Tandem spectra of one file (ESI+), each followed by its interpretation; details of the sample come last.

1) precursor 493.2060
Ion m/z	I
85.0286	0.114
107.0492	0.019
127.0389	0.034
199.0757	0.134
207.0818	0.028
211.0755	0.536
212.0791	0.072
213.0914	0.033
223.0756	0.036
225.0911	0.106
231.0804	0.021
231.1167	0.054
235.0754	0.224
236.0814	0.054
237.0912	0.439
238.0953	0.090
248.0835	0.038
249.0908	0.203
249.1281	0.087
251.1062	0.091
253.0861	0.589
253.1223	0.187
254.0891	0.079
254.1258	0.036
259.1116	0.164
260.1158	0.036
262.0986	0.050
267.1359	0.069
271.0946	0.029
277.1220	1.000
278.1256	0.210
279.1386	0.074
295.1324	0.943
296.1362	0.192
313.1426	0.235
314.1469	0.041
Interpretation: C25H33O10+; most likely C25H32O10 as [M+H]+. No structure assigned. RT 123 s.
Fragment ions: 313.1426 = C19H21O4+; 295.1324 = C19H19O3+; 279.1386 = C19H19O2+; 259.1116 = C19H15O+; 253.1223 = C17H17O2+; 253.0861 = C16H13O3+; 251.1062 = C17H15O2+; 249.1281 = C18H17O+; 249.0908 = C17H13O2+; 237.0912 = C16H13O2+; 235.0754 = C16H11O2+; 231.1167 = C18H15+; 225.0911 = C15H13O2+; 211.0755 = C14H11O2+; 199.0757 = C13H11O2+; 85.0286 = C4H5O2+

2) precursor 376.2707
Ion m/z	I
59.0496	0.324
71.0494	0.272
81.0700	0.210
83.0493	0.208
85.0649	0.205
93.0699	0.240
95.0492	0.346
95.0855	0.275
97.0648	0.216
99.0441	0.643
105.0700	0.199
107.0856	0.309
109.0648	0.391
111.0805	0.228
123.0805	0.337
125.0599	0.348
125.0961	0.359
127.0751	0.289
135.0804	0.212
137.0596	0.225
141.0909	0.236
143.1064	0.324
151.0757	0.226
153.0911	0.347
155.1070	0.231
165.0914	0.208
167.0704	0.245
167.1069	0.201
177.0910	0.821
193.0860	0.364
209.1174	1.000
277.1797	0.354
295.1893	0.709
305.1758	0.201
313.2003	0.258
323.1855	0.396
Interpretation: Tentative composition C19H38NO6+. RT 134 s.
Fragment ions: 313.2003 = C17H29O5+; 295.1893 = C17H27O4+; 277.1797 = C17H25O3+; 193.0860 = C11H13O3+; 177.0910 = C11H13O2+; 167.1069 = C10H15O2+; 167.0704 = C9H11O3+; 165.0914 = C10H13O2+; 155.1070 = C9H15O2+; 153.0911 = C9H13O2+; 151.0757 = C9H11O2+; 143.1064 = C8H15O2+; 141.0909 = C8H13O2+; 137.0596 = C8H9O2+; 135.0804 = C9H11O+; 127.0751 = C7H11O2+; 125.0961 = C8H13O+; 125.0599 = C7H9O2+; 123.0805 = C8H11O+; 111.0805 = C7H11O+; 109.0648 = C7H9O+; 107.0856 = C8H11+; 105.0700 = C8H9+; 99.0441 = C5H7O2+; 97.0648 = C6H9O+; 95.0855 = C7H11+; 95.0492 = C6H7O+; 93.0699 = C7H9+; 85.0649 = C5H9O+; 83.0493 = C5H7O+; 81.0700 = C6H9+; 71.0494 = C4H7O+; 59.0496 = C3H7O+

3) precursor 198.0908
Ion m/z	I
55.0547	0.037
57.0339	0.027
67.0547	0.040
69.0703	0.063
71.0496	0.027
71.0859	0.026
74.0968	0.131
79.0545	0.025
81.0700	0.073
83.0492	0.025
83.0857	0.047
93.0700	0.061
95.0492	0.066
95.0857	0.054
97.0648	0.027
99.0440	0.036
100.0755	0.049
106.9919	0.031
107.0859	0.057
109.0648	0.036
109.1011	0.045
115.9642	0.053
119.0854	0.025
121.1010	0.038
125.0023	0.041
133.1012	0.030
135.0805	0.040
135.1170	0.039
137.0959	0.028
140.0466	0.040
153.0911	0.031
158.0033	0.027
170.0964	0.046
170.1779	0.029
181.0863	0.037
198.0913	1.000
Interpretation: Ranked ion formulas (unconfirmed): C13H12NO+ (score 0.50, explains 68%). Top candidate: [M+H]+ of C13H11NO. If C13H12NO+: fragments: 170.0964 C12H12N+, 109.0648 C7H9O+, 95.0492 C6H7O+, 93.0700 C7H9+, 83.0492 C5H7O+, 79.0545 C6H7+, 71.0496 C4H7O+, 67.0547 C5H7+, 57.0339 C3H5O+, 55.0547 C4H7+. Neutral losses: CO to 170.0964. RT 204 s.

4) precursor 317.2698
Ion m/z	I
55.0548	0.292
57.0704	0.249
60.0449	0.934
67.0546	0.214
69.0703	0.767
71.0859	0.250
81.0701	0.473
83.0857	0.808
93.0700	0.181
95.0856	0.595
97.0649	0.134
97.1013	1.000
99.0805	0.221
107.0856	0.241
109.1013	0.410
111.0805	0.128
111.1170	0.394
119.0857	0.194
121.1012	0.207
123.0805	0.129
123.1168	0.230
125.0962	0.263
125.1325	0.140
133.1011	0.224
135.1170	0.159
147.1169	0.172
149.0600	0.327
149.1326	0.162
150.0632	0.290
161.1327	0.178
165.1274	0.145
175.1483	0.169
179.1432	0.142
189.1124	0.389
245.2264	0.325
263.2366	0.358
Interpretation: Likely 9,10-Dihydroxystearic acid, CCCCCCCCC(O)C(O)CCCCCCCC(=O)O or a close isomer (C18H36O4, [M+H]+). RT 212 s.
Fragment ions: 263.2366 = C18H31O+; 245.2264 = C18H29+; 189.1124 = C9H17O4+; 165.1274 = C11H17O+; 161.1327 = C12H17+; 149.1326 = C11H17+; 147.1169 = C11H15+; 135.1170 = C10H15+; 133.1011 = C10H13+; 125.1325 = C9H17+; 125.0962 = C8H13O+; 123.1168 = C9H15+; 123.0805 = C8H11O+; 121.1012 = C9H13+; 119.0857 = C9H11+; 111.1170 = C8H15+; 111.0805 = C7H11O+; 109.1013 = C8H13+; 107.0856 = C8H11+; 99.0805 = C6H11O+; 97.1013 = C7H13+; 97.0649 = C6H9O+; 95.0856 = C7H11+; 93.0700 = C7H9+; 83.0857 = C6H11+; 81.0701 = C6H9+; 71.0859 = C5H11+; 69.0703 = C5H9+; 67.0546 = C5H7+; 57.0704 = C4H9+; 55.0548 = C4H7+

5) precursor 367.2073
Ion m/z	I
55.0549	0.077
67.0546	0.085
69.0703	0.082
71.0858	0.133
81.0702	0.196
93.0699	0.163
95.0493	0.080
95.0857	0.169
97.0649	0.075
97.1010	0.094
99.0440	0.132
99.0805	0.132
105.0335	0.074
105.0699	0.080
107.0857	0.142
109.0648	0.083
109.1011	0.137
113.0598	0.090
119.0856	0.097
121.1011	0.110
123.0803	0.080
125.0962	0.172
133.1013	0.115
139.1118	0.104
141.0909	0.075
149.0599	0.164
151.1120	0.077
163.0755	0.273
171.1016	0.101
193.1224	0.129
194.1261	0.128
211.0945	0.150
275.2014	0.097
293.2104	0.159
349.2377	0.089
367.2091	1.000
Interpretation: Tentative composition C18H32NaO6+. A better scan would help confirm this. RT 227 s.
Fragment ions: 367.2091 = precursor; 275.2014 = C18H27O2+; 211.0945 = C9H16NaO4+; 193.1224 = C12H17O2+; 171.1016 = C9H15O3+; 163.0755 = C10H11O2+; 151.1120 = C10H15O+; 149.0599 = C9H9O2+; 141.0909 = C8H13O2+; 139.1118 = C9H15O+; 133.1013 = C10H13+; 125.0962 = C8H13O+; 123.0803 = C8H11O+; 121.1011 = C9H13+; 119.0856 = C9H11+; 113.0598 = C6H9O2+; 109.1011 = C8H13+; 109.0648 = C7H9O+; 107.0857 = C8H11+; 105.0699 = C8H9+; 105.0335 = C7H5O+; 99.0805 = C6H11O+; 99.0440 = C5H7O2+; 97.1010 = C7H13+; 97.0649 = C6H9O+; 95.0857 = C7H11+; 95.0493 = C6H7O+; 93.0699 = C7H9+; 81.0702 = C6H9+; 71.0858 = C5H11+; 69.0703 = C5H9+; 67.0546 = C5H7+; 55.0549 = C4H7+

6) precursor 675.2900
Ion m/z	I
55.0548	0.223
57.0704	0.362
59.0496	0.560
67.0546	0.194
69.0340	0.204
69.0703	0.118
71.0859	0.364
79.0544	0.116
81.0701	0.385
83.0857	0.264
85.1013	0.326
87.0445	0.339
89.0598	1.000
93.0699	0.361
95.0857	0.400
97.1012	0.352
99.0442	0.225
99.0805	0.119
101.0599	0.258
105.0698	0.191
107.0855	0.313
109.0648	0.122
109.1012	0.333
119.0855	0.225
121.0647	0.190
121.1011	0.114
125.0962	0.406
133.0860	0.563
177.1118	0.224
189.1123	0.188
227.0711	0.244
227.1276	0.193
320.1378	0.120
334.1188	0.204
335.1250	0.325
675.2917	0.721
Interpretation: By mass alone: 121.1011 C9H13+, 119.0855 C9H11+, 109.1012 C8H13+, 107.0855 C8H11+, 105.0698 C8H9+, 97.1012 C7H13+, 95.0857 C7H11+, 93.0699 C7H9+, 89.0598 C4H9O2+, 87.0445 C4H7O2+, 85.1013 C6H13+, 83.0857 C6H11+, 81.0701 C6H9+, 79.0544 C6H7+, 71.0859 C5H11+, 69.0703 C5H9+, 67.0546 C5H7+, 59.0496 C3H7O+, 57.0704 C4H9+, 55.0548 C4H7+. Often a marker: 89.0598 (polyethylene glycol unit); isomers are possible. RT 248 s.

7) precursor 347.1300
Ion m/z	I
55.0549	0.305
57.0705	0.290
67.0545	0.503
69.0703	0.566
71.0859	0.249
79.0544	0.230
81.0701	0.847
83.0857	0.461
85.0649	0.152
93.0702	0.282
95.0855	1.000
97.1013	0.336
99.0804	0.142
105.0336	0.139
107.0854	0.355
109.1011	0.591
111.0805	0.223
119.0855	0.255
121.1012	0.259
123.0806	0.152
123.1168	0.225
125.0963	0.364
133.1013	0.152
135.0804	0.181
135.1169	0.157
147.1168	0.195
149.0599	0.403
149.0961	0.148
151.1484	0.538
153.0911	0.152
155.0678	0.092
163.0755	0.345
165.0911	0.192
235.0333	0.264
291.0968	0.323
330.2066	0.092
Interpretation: Ranked ion formulas (unconfirmed): C19H23O4S+ (score 0.21, explains 92%); C13H24NaO9+ (score 0.11, explains 92%). By mass alone: 151.1484 C11H19+, 147.1168 C11H15+, 135.1169 C10H15+, 133.1013 C10H13+, 123.1168 C9H15+, 121.1012 C9H13+, 119.0855 C9H11+, 109.1011 C8H13+, 107.0854 C8H11+, 97.1013 C7H13+, 95.0855 C7H11+, 93.0702 C7H9+, 83.0857 C6H11+, 81.0701 C6H9+, 79.0544 C6H7+, 71.0859 C5H11+, 69.0703 C5H9+, 67.0545 C5H7+, 57.0705 C4H9+, 55.0549 C4H7+. RT 248 s.

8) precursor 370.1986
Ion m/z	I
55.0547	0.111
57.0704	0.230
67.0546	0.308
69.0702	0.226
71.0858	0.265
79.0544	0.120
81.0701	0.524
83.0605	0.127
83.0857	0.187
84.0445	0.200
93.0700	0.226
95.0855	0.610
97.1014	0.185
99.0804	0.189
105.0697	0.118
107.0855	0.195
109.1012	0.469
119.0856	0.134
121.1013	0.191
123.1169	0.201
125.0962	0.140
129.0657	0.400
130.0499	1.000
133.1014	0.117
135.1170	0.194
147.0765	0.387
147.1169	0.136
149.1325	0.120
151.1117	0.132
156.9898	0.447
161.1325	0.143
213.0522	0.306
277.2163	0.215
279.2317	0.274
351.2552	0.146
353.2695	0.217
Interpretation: By mass alone: 161.1325 C12H17+, 149.1325 C11H17+, 147.1169 C11H15+, 135.1170 C10H15+, 133.1014 C10H13+, 130.0499 C5H8NO3+, 129.0657 C5H9N2O2+, 123.1169 C9H15+, 121.1013 C9H13+, 119.0856 C9H11+, 109.1012 C8H13+, 107.0855 C8H11+, 105.0697 C8H9+, 97.1014 C7H13+, 95.0855 C7H11+, 93.0700 C7H9+, 84.0445 C4H6NO+, 83.0857 C6H11+, 83.0605 C4H7N2+, 81.0701 C6H9+, 79.0544 C6H7+, 71.0858 C5H11+, 69.0702 C5H9+, 67.0546 C5H7+, 57.0704 C4H9+, 55.0547 C4H7+. Often a marker: 84.0445 (glutamate or glutamine fragment); isomers are possible. RT 249 s.

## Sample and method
Organism or sample type: Homo sapiens
Mass spectrometer: Q Exactive
Sample: extract: ethanol-water (9:1); time: day 5; material: arm skin swab; method: C18 reverse phase, positive ESI, Q Exactive
Repository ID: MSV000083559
